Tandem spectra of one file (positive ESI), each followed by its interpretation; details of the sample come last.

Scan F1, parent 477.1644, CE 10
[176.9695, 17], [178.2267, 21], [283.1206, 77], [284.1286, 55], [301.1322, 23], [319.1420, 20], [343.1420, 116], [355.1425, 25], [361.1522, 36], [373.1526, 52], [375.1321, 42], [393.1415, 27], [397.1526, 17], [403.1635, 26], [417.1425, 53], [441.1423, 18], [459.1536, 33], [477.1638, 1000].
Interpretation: Losses from the precursor: H2O to 459.1536, C2H4O2 to 417.1425, C2H2O3 to 403.1635, C6H8O6 to 301.1322. Tentative formulas, best first: C19H30N2O10P+ (89% of fragment height). Top candidate: [M+H]+ of C19H29N2O10P. Assuming C19H30N2O10P+: peaks explained: 459.1536 C19H28N2O9P+, 441.1423 C19H26N2O8P+, 417.1425 C17H26N2O8P+, 403.1635 C17H28N2O7P+, 397.1526 C18H26N2O6P+, 375.1321 C15H24N2O7P+, 373.1526 C16H26N2O6P+, 361.1522 C15H26N2O6P+, 355.1425 C16H24N2O5P+, 343.1420 C15H24N2O5P+, 319.1420 C13H24N2O5P+, 301.1322 C13H22N2O4P+, 284.1286 C17H18NO3+, 283.1206 C13H20N2O3P+, 176.9695 C3H2N2O5P+. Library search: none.

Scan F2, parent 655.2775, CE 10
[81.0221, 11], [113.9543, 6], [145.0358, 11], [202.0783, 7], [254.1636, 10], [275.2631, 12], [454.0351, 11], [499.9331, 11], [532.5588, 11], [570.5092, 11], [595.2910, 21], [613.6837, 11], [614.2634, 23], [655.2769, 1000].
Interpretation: Best ion formula, uncertain: C36H39N4O8+. A better scan would help confirm this.

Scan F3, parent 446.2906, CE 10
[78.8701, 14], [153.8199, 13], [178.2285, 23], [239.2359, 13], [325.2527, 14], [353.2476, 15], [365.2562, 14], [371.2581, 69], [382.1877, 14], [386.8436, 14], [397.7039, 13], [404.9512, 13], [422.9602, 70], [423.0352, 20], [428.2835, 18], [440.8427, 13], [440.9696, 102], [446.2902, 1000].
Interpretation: The ion is C26H40NO5+. A better scan would help confirm this.

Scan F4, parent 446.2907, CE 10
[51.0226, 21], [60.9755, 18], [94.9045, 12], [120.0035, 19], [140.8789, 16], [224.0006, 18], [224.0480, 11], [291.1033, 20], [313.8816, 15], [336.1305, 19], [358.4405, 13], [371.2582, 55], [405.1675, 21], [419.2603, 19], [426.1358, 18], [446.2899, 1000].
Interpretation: Best ion formula, uncertain: C26H40NO5+.

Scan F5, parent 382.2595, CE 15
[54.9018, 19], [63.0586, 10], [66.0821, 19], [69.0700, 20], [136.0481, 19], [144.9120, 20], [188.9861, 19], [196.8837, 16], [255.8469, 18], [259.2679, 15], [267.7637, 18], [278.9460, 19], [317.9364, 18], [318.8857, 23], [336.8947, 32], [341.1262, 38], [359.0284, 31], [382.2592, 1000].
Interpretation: Best ion formula, uncertain: C21H36NO5+. A better scan would help confirm this.

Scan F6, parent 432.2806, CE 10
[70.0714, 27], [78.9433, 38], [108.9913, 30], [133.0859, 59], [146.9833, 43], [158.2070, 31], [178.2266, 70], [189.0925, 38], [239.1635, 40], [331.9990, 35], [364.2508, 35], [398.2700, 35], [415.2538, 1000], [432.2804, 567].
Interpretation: [M+NH4]+ of C18H38O10, probably Nonaethylene glycol, OCCOCCOCCOCCOCCOCCOCCOCCOCCO. A better scan would help confirm this. Estimated probability 0.71.
Assigned peaks: 432.2804 = precursor; 415.2538 = C18H39O10+ (NH3 lost); 133.0859 = C6H13O3+ from *CCOCCOCCO
Structure candidates for C18H38O10 [M+NH4]+, most likely first: Nonaethylene glycol, OCCOCCOCCOCCOCCOCCOCCOCCOCCO: 0.71; not listed: 0.29

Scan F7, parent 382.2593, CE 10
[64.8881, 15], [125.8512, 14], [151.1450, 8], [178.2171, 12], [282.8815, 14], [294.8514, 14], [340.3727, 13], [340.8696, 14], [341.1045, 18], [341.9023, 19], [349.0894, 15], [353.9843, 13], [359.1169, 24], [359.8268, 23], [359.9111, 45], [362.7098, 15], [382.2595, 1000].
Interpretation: The ion is C21H36NO5+. A better scan would help confirm this.

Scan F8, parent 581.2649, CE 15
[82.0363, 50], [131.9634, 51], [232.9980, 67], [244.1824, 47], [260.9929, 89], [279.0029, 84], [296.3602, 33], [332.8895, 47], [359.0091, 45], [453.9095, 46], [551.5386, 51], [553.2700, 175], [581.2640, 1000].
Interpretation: Losses from the precursor: CO to 553.2700. Tentative formulas, best first: C26H47O10P2+ (50% of fragment height). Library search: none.

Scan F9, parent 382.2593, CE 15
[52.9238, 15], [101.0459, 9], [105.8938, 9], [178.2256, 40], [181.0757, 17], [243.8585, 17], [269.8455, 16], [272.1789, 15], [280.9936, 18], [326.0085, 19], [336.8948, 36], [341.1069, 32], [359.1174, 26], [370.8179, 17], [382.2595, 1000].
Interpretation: Best ion formula, uncertain: C21H36NO5+. A better scan would help confirm this.

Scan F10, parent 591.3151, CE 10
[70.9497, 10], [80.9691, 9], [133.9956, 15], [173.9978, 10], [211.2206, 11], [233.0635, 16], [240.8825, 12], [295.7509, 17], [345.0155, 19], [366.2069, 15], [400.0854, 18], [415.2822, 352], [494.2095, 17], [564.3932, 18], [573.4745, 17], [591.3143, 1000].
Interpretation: Best ion formula, uncertain: C30H48NaO10+. Estimated probability 0.90.
Assigned peaks: 591.3143 = precursor; 415.2822 = C24H40NaO4+ (C6H8O6 lost); 233.0635 = C7H14NaO7+

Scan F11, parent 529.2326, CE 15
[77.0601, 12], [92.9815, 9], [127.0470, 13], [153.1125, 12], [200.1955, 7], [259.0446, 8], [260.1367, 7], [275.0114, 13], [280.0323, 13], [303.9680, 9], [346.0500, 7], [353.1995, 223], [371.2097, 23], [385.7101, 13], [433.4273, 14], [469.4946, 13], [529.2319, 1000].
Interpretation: Losses from the precursor: C6H8O6 to 353.1995. Fragments with one fitting formula: 77.0601 C3H9O2+. Formula: undetermined. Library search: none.

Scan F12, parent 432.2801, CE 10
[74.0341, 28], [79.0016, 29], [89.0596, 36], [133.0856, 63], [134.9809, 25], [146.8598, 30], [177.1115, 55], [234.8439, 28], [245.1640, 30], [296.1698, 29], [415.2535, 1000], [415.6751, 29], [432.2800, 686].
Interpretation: [M+NH4]+ of C18H38O10, probably Nonaethylene glycol, OCCOCCOCCOCCOCCOCCOCCOCCOCCO. A better scan would help confirm this. Estimated probability 0.71.
Assigned peaks: 432.2800 = precursor; 415.2535 = C18H39O10+ (NH3 lost); 177.1115 = C8H17O4+ from *CCOCCOCCOCCO; 133.0856 = C6H13O3+ from *CCOCCOCCO
Structure candidates for C18H38O10 [M+NH4]+, most likely first: Nonaethylene glycol, OCCOCCOCCOCCOCCOCCOCCOCCOCCO: 0.71; not listed: 0.29

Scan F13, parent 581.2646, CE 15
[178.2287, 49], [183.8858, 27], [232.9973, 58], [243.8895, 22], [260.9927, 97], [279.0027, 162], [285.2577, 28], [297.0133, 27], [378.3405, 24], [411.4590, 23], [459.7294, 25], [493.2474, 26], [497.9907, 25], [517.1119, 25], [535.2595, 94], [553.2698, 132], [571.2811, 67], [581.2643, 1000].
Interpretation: Losses from the precursor: CO to 553.2698, CH2O2 to 535.2595. Tentative formulas, best first: C26H47O10P2+ (55% of fragment height). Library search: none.

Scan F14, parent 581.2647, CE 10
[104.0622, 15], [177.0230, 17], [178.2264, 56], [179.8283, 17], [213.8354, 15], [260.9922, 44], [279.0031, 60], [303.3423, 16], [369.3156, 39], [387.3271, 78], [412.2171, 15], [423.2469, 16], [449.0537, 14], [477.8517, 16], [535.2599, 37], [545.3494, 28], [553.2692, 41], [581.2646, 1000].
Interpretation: Losses from the precursor: CO to 553.2692, CH2O2 to 535.2599. Formula: undetermined. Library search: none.

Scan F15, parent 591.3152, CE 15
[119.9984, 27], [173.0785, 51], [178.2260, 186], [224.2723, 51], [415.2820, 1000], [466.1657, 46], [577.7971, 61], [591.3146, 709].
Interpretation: Best ion formula, uncertain: C30H48NaO10+. Estimated probability 0.89.
Assigned peaks: 591.3146 = precursor; 415.2820 = C24H40NaO4+ (C6H8O6 lost); 173.0785 = C6H14NaO4+

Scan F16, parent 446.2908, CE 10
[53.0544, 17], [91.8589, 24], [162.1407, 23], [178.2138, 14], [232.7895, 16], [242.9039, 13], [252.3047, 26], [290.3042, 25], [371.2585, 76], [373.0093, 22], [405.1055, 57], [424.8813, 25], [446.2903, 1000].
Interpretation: Best ion formula, uncertain: C26H40NO5+.

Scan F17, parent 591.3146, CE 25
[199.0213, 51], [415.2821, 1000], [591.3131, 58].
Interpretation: Tentatively deoxycholoyl-24-O-(beta-glucuronate), CC(CCC(=O)OC1OC(C(=O)O)C(O)C(O)C1O)C1CCC2C3CCC4CC(O)CCC4(C)C3CC(O)C12C or a related isomer (C30H48O10, [M+Na]+). Estimated probability 0.51.
Assigned peaks: 591.3131 = precursor; 415.2821 = C24H40NaO4+ (C6H8O6 lost); 199.0213 = C6H8NaO6+
Structure candidates for C30H48O10 [M+Na]+, most likely first: deoxycholoyl-24-O-(beta-glucuronate), CC(CCC(=O)OC1OC(C(=O)O)C(O)C(O)C1O)C1CCC2C3CCC4CC(O)CCC4(C)C3CC(O)C12C: 0.15; chenodeoxycholoyl-24-O-(beta-glucuronate), CC(CCC(=O)OC1OC(C(=O)O)C(O)C(O)C1O)C1CCC2C3C(O)CC4CC(O)CCC4(C)C3CCC12C: 0.13; hyodeoxycholate 6-O-(beta-glucuronate), CC(CCC(=O)O)C1CCC2C3CC(OC4OC(C(=O)O)C(O)C(O)C4O)C4CC(O)CCC4(C)C3CCC12C: 0.05; deoxycholic acid 3-glucuronide, CC(CCC(=O)O)C1CCC2C3CCC4CC(OC5OC(C(=O)O)C(O)C(O)C5O)CCC4(C)C3CC(O)C12C: 0.05; not listed: 0.62

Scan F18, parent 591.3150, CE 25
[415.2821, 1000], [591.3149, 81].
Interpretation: Best ion formula, uncertain: C30H48NaO10+. Estimated probability 0.89.
Assigned peaks: 591.3149 = precursor; 415.2821 = C24H40NaO4+ (C6H8O6 lost)

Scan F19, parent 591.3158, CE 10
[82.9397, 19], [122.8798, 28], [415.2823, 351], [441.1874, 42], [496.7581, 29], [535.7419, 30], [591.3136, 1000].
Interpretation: Tentatively deoxycholoyl-24-O-(beta-glucuronate), CC(CCC(=O)OC1OC(C(=O)O)C(O)C(O)C1O)C1CCC2C3CCC4CC(O)CCC4(C)C3CC(O)C12C or a related isomer (C30H48O10, [M+Na]+). A better scan would help confirm this. Estimated probability 0.51.
Assigned peaks: 591.3136 = precursor; 415.2823 = C24H40NaO4+ (C6H8O6 lost)
Structure candidates for C30H48O10 [M+Na]+, most likely first: deoxycholoyl-24-O-(beta-glucuronate), CC(CCC(=O)OC1OC(C(=O)O)C(O)C(O)C1O)C1CCC2C3CCC4CC(O)CCC4(C)C3CC(O)C12C: 0.14; chenodeoxycholoyl-24-O-(beta-glucuronate), CC(CCC(=O)OC1OC(C(=O)O)C(O)C(O)C1O)C1CCC2C3C(O)CC4CC(O)CCC4(C)C3CCC12C: 0.12; hyodeoxycholate 6-O-(beta-glucuronate), CC(CCC(=O)O)C1CCC2C3CC(OC4OC(C(=O)O)C(O)C(O)C4O)C4CC(O)CCC4(C)C3CCC12C: 0.05; deoxycholic acid 3-glucuronide, CC(CCC(=O)O)C1CCC2C3CCC4CC(OC5OC(C(=O)O)C(O)C(O)C5O)CCC4(C)C3CC(O)C12C: 0.05; not listed: 0.64

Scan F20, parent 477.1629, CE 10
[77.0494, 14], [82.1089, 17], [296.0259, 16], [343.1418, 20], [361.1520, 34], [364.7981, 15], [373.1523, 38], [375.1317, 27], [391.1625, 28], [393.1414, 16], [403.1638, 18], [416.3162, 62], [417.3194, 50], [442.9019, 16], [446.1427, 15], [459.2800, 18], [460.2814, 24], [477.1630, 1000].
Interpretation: Losses from the precursor: C2H2O3 to 403.1638, C3H2O3 to 391.1625. Formula: undetermined. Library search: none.

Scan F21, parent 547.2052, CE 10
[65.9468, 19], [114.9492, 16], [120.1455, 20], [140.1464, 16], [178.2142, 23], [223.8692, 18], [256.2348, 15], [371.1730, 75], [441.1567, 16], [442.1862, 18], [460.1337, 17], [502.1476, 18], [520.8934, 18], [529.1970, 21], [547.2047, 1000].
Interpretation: Losses from the precursor: C2H7N to 502.1476, C6H8O6 to 371.1730. Formula: undetermined. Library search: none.

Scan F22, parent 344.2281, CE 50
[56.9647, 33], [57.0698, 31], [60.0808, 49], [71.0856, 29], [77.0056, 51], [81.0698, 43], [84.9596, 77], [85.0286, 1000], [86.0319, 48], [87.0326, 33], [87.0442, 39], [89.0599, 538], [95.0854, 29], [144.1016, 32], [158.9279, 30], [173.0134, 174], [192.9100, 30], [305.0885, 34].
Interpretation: [M+NH4]+ of C14H30O8, probably heptaethylene glycol, OCCOCCOCCOCCOCCOCCOCCO. Estimated probability 0.70.
Assigned peaks: 89.0599 = C4H9O2+ from *CCOCCO; 85.0286 = C4H5O2+; 81.0698 = C6H9+
Structure candidates for C14H30O8 [M+NH4]+, most likely first: heptaethylene glycol, OCCOCCOCCOCCOCCOCCOCCO: 0.70; not listed: 0.30

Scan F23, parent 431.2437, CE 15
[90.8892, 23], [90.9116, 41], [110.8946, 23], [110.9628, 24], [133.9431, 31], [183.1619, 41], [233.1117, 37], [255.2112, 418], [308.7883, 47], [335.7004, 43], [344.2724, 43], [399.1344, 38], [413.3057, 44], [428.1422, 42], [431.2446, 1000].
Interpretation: Best ion formula, uncertain: C25H35O6+. A better scan would help confirm this. Estimated probability 0.80.
Assigned peaks: 431.2446 = precursor; 255.2112 = C19H27+ (C6H8O6 lost)

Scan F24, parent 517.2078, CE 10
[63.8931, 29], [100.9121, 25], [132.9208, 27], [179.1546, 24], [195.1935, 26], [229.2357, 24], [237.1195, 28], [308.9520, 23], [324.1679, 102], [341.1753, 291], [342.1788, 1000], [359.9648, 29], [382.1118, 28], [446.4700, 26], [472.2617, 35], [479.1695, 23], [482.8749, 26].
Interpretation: Best ion formula, uncertain: C27H33O10+. A better scan would help confirm this. Some main peaks are unassigned, so the spectrum may be mixed.

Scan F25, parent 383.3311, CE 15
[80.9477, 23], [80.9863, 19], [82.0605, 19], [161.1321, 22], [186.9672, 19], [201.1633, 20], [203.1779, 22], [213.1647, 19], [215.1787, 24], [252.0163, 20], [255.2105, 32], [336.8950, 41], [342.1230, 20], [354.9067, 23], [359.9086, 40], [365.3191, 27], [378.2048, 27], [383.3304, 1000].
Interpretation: Best ion formula, uncertain: C27H43O+.

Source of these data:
Organism listed for the study: Homo sapiens
Project: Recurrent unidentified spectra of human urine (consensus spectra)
